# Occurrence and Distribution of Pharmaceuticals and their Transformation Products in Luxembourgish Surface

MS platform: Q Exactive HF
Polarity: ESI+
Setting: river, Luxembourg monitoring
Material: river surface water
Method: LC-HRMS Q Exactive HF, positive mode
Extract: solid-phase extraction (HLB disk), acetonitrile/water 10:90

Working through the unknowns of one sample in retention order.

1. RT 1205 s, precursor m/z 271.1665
#1 57.0703 [71] [C4H9+]
#2 62.9820 [63]
#3 69.0701 [73] [C5H9+]
#4 81.0701 [123] [C6H9+]
#5 83.0857 [96] [C6H11+]
#6 95.0858 [126] [C7H11+]
#7 107.0857 [106] [C8H11+]
#8 109.1015 [104] [C8H13+]
#9 133.1016 [95] [C10H13+]
#10 135.0033 [222]
#11 159.0812 [89] [C11H11O+]
#12 159.1173 [133] [C12H15+]
#13 161.1331 [84] [C12H17+]
#14 171.1173 [100] [C13H15+]
#15 173.1330 [141] [C13H17+ loss of C3H7NaO2]
#16 187.1121 [83] [C13H15O+ loss of C3H9NaO]
#17 187.1487 [83] [C14H19+ loss of C2H5NaO2]
#18 189.1278 [214] [C13H17O+ loss of C3H7NaO]
#19 197.1331 [129] [C15H17+ loss of CH7NaO2]
#20 201.0913 [85]
#21 201.1275 [143] [C14H17O+ loss of C2H7NaO]
#22 211.1485 [175] [C16H19+ loss of H5NaO2]
#23 213.1647 [102] [C16H21+ loss of H3NaO2]
#24 214.9835 [78]
#25 215.1432 [88] [C15H19O+ loss of CH5NaO]
#26 225.1642 [155]
#27 227.1803 [75]
#28 229.1588 [72] [C16H21O+ loss of H3NaO]
#29 243.1748 [113]
#30 253.1594 [104]
#31 253.1958 [229]
#32 271.1691 [1000] [C16H24NaO2+ precursor]
ID: Composition C16H24NaO2+; not identified further. This ion alone may not settle the call. Confidence 0.95.

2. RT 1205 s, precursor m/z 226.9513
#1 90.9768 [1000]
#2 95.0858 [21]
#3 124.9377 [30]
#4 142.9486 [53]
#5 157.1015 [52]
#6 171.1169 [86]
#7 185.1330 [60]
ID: Likely salt cluster ion: C3HO4F3Na3+. Confidence 0.97.

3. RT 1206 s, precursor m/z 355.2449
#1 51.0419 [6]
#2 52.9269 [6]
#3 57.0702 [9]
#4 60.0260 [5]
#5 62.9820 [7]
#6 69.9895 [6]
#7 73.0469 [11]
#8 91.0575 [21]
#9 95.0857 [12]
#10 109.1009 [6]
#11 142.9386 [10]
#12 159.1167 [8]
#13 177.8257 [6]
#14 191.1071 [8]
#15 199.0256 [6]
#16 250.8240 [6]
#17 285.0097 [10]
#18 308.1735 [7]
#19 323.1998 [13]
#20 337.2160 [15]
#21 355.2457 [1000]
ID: Tentative composition C18H36NaO5+. This ion alone may not settle the call.

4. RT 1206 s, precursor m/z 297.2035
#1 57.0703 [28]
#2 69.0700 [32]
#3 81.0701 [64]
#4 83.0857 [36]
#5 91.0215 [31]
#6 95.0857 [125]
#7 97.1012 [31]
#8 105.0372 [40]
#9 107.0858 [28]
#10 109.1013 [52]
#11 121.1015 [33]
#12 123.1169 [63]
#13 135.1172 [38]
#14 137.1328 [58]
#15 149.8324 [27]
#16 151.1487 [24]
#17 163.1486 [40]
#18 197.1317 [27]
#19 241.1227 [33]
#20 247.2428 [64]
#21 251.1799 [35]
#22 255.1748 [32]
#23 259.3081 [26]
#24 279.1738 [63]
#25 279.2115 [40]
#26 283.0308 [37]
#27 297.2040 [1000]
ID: Fragments with one fitting formula: 97.1012 C7H13+, 95.0857 C7H11+, 83.0857 C6H11+, 81.0701 C6H9+, 69.0700 C5H9+, 57.0703 C4H9+.

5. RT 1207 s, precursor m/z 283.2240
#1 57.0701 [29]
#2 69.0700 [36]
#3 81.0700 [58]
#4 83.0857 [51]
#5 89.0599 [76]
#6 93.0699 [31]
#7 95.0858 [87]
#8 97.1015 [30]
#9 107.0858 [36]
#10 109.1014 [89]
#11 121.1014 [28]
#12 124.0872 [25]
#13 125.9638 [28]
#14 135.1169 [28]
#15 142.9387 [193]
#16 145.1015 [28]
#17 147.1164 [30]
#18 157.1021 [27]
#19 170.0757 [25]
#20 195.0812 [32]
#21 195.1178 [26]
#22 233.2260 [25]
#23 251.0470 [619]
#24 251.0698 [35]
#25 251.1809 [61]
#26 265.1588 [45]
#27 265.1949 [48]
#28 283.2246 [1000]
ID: Fragments with one fitting formula: 89.0599 C4H9O2+, 83.0857 C6H11+, 81.0700 C6H9+, 69.0700 C5H9+.

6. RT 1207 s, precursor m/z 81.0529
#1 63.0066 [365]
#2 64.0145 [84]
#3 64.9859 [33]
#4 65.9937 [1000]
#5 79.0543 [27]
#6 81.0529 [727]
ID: Tentative composition C5H6N+. The selected precursor is its M+1 isotope peak.

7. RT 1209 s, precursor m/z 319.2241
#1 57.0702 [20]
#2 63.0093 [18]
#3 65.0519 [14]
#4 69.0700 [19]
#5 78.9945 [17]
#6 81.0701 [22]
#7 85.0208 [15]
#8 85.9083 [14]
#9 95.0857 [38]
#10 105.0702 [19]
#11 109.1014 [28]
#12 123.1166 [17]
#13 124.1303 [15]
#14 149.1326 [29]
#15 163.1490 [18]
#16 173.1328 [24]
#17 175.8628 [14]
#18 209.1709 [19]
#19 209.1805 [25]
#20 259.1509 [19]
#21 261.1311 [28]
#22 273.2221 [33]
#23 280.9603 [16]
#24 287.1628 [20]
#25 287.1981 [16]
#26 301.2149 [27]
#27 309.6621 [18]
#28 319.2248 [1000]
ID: Tentative composition C18H32NaO3+. A better scan would help confirm this.

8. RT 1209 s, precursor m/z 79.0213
#1 61.0109 [218] [C2H5S+ loss of H2O]
#2 62.0187 [55]
#3 62.9901 [22]
#4 63.9979 [647]
#5 79.0213 [1000] [C2H7OS+ precursor]
ID: Best structure, with high confidence: Dimethyl sulfoxide, C[S+](C)[O-] (C2H6OS, [M+H]+). Confidence 0.90.
Chance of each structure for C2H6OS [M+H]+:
Dimethyl sulfoxide, C[S+](C)[O-] 90%
other 10%

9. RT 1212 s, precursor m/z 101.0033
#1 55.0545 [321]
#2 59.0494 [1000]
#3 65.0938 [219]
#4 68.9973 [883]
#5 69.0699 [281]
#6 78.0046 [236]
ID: Composition C2H6NaOS+; not identified further. This ion alone may not settle the call.

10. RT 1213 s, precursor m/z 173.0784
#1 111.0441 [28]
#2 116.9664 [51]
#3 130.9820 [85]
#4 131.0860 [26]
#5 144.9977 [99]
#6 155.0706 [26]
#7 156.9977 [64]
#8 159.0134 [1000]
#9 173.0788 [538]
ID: Tentative composition C6H14NaO4+. This ion alone may not settle the call. Some main peaks are unassigned, so the spectrum may be mixed.

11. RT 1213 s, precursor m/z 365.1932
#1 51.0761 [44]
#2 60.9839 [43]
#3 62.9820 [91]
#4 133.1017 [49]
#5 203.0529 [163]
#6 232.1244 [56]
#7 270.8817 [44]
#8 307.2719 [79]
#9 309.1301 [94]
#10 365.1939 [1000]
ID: Tentative composition C18H30NaO6+.

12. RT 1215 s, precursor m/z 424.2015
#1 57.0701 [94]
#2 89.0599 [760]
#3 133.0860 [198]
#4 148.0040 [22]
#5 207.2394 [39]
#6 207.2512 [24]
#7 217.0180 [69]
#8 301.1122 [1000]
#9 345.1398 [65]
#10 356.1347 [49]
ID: C20H36Cl2NO4+; most likely C20H32Cl2O4 as [M+NH4]+. No structure assigned. Some main peaks are unassigned, so the spectrum may be mixed.

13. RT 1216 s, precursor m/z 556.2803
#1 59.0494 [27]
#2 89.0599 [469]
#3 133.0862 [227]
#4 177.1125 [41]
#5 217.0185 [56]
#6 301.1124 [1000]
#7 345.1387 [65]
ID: Fragments with one fitting formula: 133.0862 C6H13O3+, 89.0599 C4H9O2+.

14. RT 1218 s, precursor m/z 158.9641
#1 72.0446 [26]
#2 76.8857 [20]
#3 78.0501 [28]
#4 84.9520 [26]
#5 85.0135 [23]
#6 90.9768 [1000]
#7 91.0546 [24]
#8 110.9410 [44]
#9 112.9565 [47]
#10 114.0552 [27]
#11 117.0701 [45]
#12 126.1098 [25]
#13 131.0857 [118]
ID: Likely inorganic or metal-containing ion. Confidence 0.80.

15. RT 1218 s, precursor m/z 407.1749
#1 57.0702 [109] [C4H9+]
#2 62.9820 [26]
#3 89.0598 [667]
#4 133.0861 [93]
#5 217.0185 [87] [C10H11Cl2O+]
#6 301.1122 [1000] [C16H23Cl2O+]
ID: Tentative composition C20H33Cl2O4+. This ion alone may not settle the call. Confidence 0.76.

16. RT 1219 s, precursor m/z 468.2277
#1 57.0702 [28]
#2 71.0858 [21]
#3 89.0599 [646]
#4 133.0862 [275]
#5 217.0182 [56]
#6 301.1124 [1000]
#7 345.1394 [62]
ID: Fragments with one fitting formula: 133.0862 C6H13O3+, 89.0599 C4H9O2+.
